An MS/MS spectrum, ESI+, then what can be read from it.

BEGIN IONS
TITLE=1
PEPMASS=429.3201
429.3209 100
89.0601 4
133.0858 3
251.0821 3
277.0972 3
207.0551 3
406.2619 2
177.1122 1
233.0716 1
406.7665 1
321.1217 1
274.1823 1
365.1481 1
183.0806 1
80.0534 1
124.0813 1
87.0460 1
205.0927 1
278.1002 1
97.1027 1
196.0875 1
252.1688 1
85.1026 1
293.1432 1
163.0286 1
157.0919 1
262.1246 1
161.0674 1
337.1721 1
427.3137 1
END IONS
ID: Small ions: 97.1027 C7H13+, 89.0601 C4H9O2+, 85.1026 C6H13+. Possible markers: 89.0601 (polyethylene glycol unit). No confident formula. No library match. Observed at 7.4 min.

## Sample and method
Organism or sample type: Homo sapiens
MS platform: maXis
Preparation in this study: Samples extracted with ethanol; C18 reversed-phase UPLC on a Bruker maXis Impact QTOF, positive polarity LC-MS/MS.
Clinical group: healthy late preterm infant
Method: C18 RP-UPLC maXis Impact positive mode
Material: oral cavity swab
Tags: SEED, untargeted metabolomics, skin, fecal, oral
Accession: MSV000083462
